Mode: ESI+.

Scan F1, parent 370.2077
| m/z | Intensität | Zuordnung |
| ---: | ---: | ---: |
| 99.0443 | 100 | C5H7O2+ |
| 87.0442 | 77 | C4H7O2+ |
| 111.0440 | 63 | C6H7O2+ |
| 179.0340 | 58 | C9H7O4+ |
| 143.0708 | 56 | C7H11O3+ |
| 131.0704 | 55 | C6H11O3+ |
| 85.0284 | 53 | C4H5O2+ |
| 131.0339 | 52 | C5H7O4+ |
| 101.0601 | 49 | C5H9O2+ |
| 83.0494 | 48 | C5H7O+ |
| 127.0392 | 42 | C6H7O3+ |
| 129.0550 | 41 | C6H9O3+ |
| 225.0756 | 41 |  |
| 75.0442 | 41 | C3H7O2+ |
Interpretation: Tentative composition C15H32NO9+. This ion alone may not settle the call. Eluted at 3.0 min.

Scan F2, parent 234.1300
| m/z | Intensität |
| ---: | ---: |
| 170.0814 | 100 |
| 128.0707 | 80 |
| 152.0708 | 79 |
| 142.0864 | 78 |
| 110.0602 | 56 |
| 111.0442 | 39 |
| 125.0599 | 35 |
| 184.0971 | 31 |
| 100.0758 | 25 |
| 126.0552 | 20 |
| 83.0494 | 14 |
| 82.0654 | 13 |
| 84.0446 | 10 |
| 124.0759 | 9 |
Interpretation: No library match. No confident formula. Fragments with one fitting formula: 82.0654 C5H8N+. Eluted at 3.0 min.

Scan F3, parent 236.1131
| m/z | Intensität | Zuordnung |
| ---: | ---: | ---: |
| 159.0654 | 100 | C7H11O4+ (C2H7NO2 lost) |
| 117.0549 | 4 | C5H9O3+ |
| 218.1178 | 4 |  |
| 99.0440 | 2 |  |
| 169.0501 | 2 |  |
Interpretation: Likely triacetin, CC(=O)OCC(COC(C)=O)OC(C)=O (C9H14O6, [M+NH4]+). Eluted at 3.0 min.
Candidates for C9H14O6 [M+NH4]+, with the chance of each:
  triacetin, CC(=O)OCC(COC(C)=O)OC(C)=O 81%
  1,1-diacetyloxypropan-2-yl acetate, CC(=O)OC(C)C(OC(C)=O)OC(C)=O 4%
  not listed 15%

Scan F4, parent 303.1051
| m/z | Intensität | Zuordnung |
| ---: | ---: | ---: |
| 303.1047 | 100 | C11H20NaO8+ precursor |
| 83.0493 | 2 | C5H7O+ |
| 85.0286 | 2 | C4H5O2+ |
| 159.0656 | 2 | C7H11O4+ |
| 111.0437 | 2 | C6H7O2+ |
| 135.0806 | 2 | C9H11O+ |
| 93.0698 | 2 | C7H9+ |
| 129.0549 | 2 | C6H9O3+ |
| 243.1378 | 1 |  |
| 234.0692 | 1 |  |
| 211.1118 | 1 |  |
| 115.0390 | 1 | C5H7O3+ |
| 141.0549 | 1 | C7H9O3+ |
| 97.0655 | 1 | C6H9O+ |
Interpretation: Likely formula C11H20O8 ([M+Na]+, ion C11H20NaO8+). This scan alone may not settle the call. Eluted at 3.0 min.

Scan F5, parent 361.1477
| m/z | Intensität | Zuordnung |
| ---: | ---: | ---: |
| 361.1479 | 100 | C14H26NaO9+ precursor |
| 129.0185 | 12 | C5H5O4+ |
| 185.0809 | 7 | C9H13O4+ |
| 329.1219 | 2 | C13H22NaO8+ (CH4O lost) |
| 157.0135 | 2 | C6H5O5+ |
| 201.0738 | 2 | C7H14NaO5+ |
| 139.0026 | 2 |  |
| 87.0442 | 2 | C4H7O2+ |
| 143.0340 | 2 | C6H7O4+ |
| 329.0832 | 1 |  |
| 215.0892 | 1 | C8H16NaO5+ |
| 187.0582 | 1 | C6H12NaO5+ |
Interpretation: Likely formula C14H26O9 ([M+Na]+, ion C14H26NaO9+). Likely class: Organooxygen compounds. This ion alone may not settle the call. Eluted at 3.0 min.

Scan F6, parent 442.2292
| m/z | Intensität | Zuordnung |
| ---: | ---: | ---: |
| 169.0497 | 100 | C8H9O4+ |
| 155.0342 | 87 | C7H7O4+ |
| 187.0602 | 48 | C8H11O5+ |
| 99.0442 | 33 | C5H7O2+ |
| 173.0443 | 32 | C7H9O5+ |
| 127.0391 | 31 | C6H7O3+ |
| 111.0442 | 24 | C6H7O2+ |
| 125.0234 | 23 | C6H5O3+ |
| 83.0493 | 21 | C5H7O+ |
| 85.0285 | 17 | C4H5O2+ |
| 145.0498 | 16 | C6H9O4+ |
| 205.0712 | 16 | C8H13O6+ |
| 141.0548 | 13 | C7H9O3+ |
| 87.0441 | 8 | C4H7O2+ |
Interpretation: Likely formula C18H32O11 ([M+NH4]+, ion C18H36NO11+). Eluted at 3.1 min.

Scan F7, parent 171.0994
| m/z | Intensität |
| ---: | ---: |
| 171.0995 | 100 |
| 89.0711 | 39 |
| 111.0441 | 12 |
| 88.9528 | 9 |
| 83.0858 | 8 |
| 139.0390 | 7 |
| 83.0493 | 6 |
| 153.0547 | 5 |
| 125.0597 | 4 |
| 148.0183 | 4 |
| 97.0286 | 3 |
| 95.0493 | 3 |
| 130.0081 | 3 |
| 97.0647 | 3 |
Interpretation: The ion is C7H16NaO3+. This ion alone may not settle the call. Eluted at 3.1 min.

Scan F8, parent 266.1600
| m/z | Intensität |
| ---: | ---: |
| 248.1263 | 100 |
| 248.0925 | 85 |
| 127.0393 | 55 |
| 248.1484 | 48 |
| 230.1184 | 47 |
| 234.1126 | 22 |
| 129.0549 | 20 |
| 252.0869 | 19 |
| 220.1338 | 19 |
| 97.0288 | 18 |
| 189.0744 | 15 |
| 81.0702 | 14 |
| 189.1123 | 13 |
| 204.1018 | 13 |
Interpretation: Tentative composition C11H24NO6+. This ion alone may not settle the call. Eluted at 3.1 min.

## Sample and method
Source given for the study: environmental samples
Acquired on: Q Exactive
Setting: coral reef, Moorea
Material: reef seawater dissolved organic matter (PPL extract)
Extract: solid-phase extraction (PPL)
Study: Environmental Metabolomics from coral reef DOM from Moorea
